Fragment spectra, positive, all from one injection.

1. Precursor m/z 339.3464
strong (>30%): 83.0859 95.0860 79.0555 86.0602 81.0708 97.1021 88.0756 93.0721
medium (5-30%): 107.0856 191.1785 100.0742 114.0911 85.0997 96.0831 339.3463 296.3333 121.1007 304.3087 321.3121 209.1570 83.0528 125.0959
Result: Losses from the precursor: H2O + NH3 to 304.3087. Fragments with one fitting formula: 97.1021 C7H13+, 95.0860 C7H11+, 88.0756 C4H10NO+, 86.0602 C4H8NO+, 85.0997 C6H13+, 83.0859 C6H11+, 81.0708 C6H9+, 79.0555 C6H7+. tR 319 s.

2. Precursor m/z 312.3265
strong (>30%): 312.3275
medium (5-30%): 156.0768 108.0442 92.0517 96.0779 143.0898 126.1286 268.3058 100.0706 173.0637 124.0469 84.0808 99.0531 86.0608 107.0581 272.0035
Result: Ion formula probably C20H42NO+. This scan alone may not settle the call. tR 319 s.

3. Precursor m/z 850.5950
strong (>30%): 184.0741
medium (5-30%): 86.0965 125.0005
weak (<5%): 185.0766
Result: Ion C48H85NO9P+, likely [M+H]+ of C48H84NO9P; structure open. Class: Glycerophospholipids. Estimated probability 0.89. tR 319 s.
Fragment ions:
- 86.0965 = C5H12N+

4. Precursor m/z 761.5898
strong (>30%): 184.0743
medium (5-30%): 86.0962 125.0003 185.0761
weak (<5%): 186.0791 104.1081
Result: Probably PC 34:1, C42H82NO8P, as [M+H]+. The selected precursor is its M+1 isotope peak. Estimated probability 0.85. tR 321 s.

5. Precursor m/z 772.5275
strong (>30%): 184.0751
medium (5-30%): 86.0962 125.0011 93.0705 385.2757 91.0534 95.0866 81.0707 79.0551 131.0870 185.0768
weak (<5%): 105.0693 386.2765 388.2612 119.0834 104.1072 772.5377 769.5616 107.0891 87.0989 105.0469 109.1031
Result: Fragments with one fitting formula: 95.0866 C7H11+, 93.0705 C7H9+, 86.0962 C5H12N+, 81.0707 C6H9+, 79.0551 C6H7+. tR 322 s.

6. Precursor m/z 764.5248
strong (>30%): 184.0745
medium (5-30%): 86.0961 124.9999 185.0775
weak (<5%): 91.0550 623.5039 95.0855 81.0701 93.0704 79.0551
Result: Ion formula probably C43H75NO8P+. Class: Glycerophospholipids. Estimated probability 0.76. tR 322 s.
Fragment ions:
- 86.0961 = C5H12N+

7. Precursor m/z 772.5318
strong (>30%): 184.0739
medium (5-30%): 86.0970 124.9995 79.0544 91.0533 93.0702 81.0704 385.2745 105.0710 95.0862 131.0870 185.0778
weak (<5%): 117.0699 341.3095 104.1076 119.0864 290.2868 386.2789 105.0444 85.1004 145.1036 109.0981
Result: Fragments with one fitting formula: 95.0862 C7H11+, 93.0702 C7H9+, 86.0970 C5H12N+, 81.0704 C6H9+, 79.0544 C6H7+. tR 323 s.

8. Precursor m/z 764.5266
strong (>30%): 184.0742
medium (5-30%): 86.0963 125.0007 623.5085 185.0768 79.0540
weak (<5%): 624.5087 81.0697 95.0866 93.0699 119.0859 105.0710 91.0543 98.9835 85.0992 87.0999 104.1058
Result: Ion formula probably C43H75NO8P+. Class: Glycerophospholipids. Estimated probability 0.76. tR 323 s.
Fragment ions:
- 79.0540 = C6H7+
- 81.0697 = C6H9+
- 86.0963 = C5H12N+
- 95.0866 = C7H11+
- 623.5085 = C41H67O4+
- 624.5087 = C37H71NO4P+

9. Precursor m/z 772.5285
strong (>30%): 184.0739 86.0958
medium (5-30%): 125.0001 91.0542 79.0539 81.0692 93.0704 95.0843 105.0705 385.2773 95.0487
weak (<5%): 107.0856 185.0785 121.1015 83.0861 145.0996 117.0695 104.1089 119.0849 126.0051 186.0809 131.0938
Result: Ion formula probably C45H75NO7P+. This ion alone may not settle the call. Estimated probability 0.59. tR 324 s.
Fragment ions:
- 79.0539 = C6H7+
- 81.0692 = C6H9+
- 86.0958 = C5H12N+
- 91.0542 = C7H7+
- 93.0704 = C7H9+
- 95.0487 = C6H7O+
- 95.0843 = C7H11+
- 105.0705 = C8H9+
- 107.0856 = C8H11+

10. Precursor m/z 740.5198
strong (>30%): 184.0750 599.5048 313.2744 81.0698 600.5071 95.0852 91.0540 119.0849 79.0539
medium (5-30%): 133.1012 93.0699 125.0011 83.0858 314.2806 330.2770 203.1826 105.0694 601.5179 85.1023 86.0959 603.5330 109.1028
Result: The ion is C41H75NO8P+. Class: Glycerophospholipids. This scan alone may not settle the call. Estimated probability 0.96. tR 337 s.
Fragment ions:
- 79.0539 = C6H7+
- 81.0698 = C6H9+
- 83.0858 = C6H11+
- 85.1023 = C6H13+
- 86.0959 = C5H12N+
- 91.0540 = C7H7+
- 93.0699 = C7H9+
- 95.0852 = C7H11+
- 105.0694 = C8H9+
- 109.1028 = C8H13+
- 119.0849 = C9H11+
- 133.1012 = C10H13+
- 313.2744 = C19H37O3+
- 599.5048 = C39H67O4+
- 601.5179 = C39H69O4+

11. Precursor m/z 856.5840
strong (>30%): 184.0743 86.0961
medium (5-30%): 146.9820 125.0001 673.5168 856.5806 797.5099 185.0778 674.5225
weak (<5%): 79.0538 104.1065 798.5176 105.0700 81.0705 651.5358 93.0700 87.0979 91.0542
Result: Ion formula probably C48H84NNaO8P+. Class: Glycerophospholipids. This ion alone may not settle the call. Estimated probability 0.90. tR 355 s.
Fragment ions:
- 79.0538 = C6H7+
- 86.0961 = C5H12N+
- 146.9820 = C2H5NaO4P+
- 797.5099 = C45H75NaO8P+ (loss of C3H9N)
- 856.5806 = C48H84NNaO8P+ (precursor)

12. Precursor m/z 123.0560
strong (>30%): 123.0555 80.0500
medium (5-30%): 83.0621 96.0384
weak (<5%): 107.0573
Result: Tentatively Nicotinamide, NC(=O)c1cccnc1 (C6H6N2O, [M+H]+). This scan alone may not settle the call. Estimated probability 0.68. tR 367 s.
Structure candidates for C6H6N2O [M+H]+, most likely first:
- Nicotinamide, NC(=O)c1cccnc1: 68%
- Isonicotinamide, NC(=O)c1ccncc1: 3%
- 2,4-diazabicyclo[4.2.0]octa-1(6),4-dien-3-one, O=c1ncc2c([nH]1)CC2: 3%
- something else: 26%
Fragment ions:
- 80.0500 = C5H6N+ (loss of HNCO)
- 123.0555 = C6H7N2O+ (precursor)

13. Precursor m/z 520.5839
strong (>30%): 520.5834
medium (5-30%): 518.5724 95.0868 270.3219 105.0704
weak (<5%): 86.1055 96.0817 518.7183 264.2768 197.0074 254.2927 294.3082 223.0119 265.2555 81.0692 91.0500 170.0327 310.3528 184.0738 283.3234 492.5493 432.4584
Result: Fragments with one fitting formula: 105.0704 C8H9+, 96.0817 C6H10N+, 95.0868 C7H11+. tR 383 s.

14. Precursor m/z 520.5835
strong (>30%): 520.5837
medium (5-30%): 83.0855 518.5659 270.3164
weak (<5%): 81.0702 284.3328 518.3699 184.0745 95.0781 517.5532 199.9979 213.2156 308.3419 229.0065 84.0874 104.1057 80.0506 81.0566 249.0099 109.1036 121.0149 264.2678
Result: Ranked ion formulas (unconfirmed): C36H74N+, score 0.50. Assuming C36H74N+: assigned ions: 284.3328 C19H42N+, 270.3164 C18H40N+, 83.0855 C6H11+, 81.0702 C6H9+. tR 384 s.

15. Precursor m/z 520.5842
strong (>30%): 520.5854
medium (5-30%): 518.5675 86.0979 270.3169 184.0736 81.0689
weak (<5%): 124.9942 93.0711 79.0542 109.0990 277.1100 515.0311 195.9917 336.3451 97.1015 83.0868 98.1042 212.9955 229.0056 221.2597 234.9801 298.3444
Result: Ranked ion formulas (unconfirmed): C36H74N+, score 0.58. Assuming C36H74N+: fragment formulas: 298.3444 C20H44N+, 270.3169 C18H40N+, 97.1015 C7H13+, 86.0979 C5H12N+, 83.0868 C6H11+, 81.0689 C6H9+. tR 386 s.

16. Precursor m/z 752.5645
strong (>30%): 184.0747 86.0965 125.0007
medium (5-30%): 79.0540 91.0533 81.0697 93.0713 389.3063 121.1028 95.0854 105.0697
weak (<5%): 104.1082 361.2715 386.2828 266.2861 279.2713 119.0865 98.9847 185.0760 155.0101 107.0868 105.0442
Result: The ion is C43H79NO7P+. Class: Glycerophospholipids. This scan alone may not settle the call. Estimated probability 0.90. tR 388 s.
Fragment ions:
- 79.0540 = C6H7+
- 81.0697 = C6H9+
- 86.0965 = C5H12N+
- 91.0533 = C7H7+
- 93.0713 = C7H9+
- 95.0854 = C7H11+
- 104.1082 = C5H14NO+
- 105.0697 = C8H9+
- 121.1028 = C9H13+
- 361.2715 = C23H37O3+
- 389.3063 = C25H41O3+

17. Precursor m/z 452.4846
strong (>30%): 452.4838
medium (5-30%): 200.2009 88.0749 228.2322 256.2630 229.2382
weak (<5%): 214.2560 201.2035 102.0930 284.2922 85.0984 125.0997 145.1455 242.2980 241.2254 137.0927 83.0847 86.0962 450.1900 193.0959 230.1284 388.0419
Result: Ion formula probably C30H62NO+. Estimated probability 0.58. tR 391 s.
Structure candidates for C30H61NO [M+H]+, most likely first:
- N-octadecyldodecanamide, CCCCCCCCCCCCCCCCCCNC(=O)CCCCCCCCCCC: 38%
- N-tetradecylhexadecanamide, CCCCCCCCCCCCCCCC(=O)NCCCCCCCCCCCCCC: 10%
- N-hexadecyltetradecanamide, CCCCCCCCCCCCCCCCNC(=O)CCCCCCCCCCCCC: 3%
- something else: 49%
Fragment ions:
- 83.0847 = C6H11+
- 86.0962 = C5H12N+
- 88.0749 = C4H10NO+
- 102.0930 = C5H12NO+
- 200.2009 = C12H26NO+
- 228.2322 = C14H30NO+
- 256.2630 = C16H34NO+
- 284.2922 = C18H38NO+
- 452.4838 = C30H62NO+ (precursor)

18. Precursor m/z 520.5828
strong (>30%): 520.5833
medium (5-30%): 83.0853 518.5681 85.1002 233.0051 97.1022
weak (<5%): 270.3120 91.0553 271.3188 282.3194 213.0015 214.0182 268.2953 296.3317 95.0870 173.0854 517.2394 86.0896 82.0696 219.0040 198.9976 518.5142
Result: Fragments with one fitting formula: 97.1022 C7H13+, 95.0870 C7H11+, 85.1002 C6H13+, 83.0853 C6H11+. Ranked ion formulas (unconfirmed): C36H74N+, score 0.49. tR 392 s.

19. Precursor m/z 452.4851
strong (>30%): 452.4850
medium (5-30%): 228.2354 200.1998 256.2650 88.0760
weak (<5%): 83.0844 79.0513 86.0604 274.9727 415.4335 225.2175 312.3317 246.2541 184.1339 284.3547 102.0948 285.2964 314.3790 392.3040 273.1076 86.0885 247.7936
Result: Ion C30H62NO+, likely [M+H]+ of C30H61NO; structure open. This scan alone may not settle the call. Estimated probability 0.78. tR 393 s.
Structure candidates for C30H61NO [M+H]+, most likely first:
- N-octadecyldodecanamide, CCCCCCCCCCCCCCCCCCNC(=O)CCCCCCCCCCC: 30%
- N-hexadecyltetradecanamide, CCCCCCCCCCCCCCCCNC(=O)CCCCCCCCCCCCC: 12%
- N-tetradecylhexadecanamide, CCCCCCCCCCCCCCCC(=O)NCCCCCCCCCCCCCC: 10%
- N-dodecyloctadecanamide, CCCCCCCCCCCCCCCCCC(=O)NCCCCCCCCCCCC: 8%
- something else: 40%
Fragment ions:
- 83.0844 = C6H11+
- 86.0604 = C4H8NO+
- 88.0760 = C4H10NO+
- 200.1998 = C12H26NO+
- 256.2650 = C16H34NO+
- 452.4850 = C30H62NO+ (precursor)

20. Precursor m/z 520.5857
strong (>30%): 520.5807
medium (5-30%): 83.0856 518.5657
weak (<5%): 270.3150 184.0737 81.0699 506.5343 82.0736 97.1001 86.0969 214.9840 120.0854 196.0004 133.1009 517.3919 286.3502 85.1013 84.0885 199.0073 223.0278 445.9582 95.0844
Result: Fragments with one fitting formula: 97.1001 C7H13+, 86.0969 C5H12N+, 85.1013 C6H13+, 83.0856 C6H11+. Ranked ion formulas (unconfirmed): C36H74N+, score 0.18. tR 393 s.

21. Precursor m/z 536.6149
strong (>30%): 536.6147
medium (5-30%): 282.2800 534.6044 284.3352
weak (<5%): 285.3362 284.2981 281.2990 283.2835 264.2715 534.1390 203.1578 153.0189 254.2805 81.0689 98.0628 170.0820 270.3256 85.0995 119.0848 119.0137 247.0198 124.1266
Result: Ion formula probably C37H78N+. This scan alone may not settle the call. tR 401 s.

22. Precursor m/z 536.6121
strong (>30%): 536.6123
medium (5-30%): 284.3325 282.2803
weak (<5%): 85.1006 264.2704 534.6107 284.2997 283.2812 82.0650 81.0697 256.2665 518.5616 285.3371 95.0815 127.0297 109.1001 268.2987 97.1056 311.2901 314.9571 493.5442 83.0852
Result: Ion formula probably C37H78N+. tR 402 s.

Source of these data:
Organism: Mus musculus
MS platform: maXis
Preparation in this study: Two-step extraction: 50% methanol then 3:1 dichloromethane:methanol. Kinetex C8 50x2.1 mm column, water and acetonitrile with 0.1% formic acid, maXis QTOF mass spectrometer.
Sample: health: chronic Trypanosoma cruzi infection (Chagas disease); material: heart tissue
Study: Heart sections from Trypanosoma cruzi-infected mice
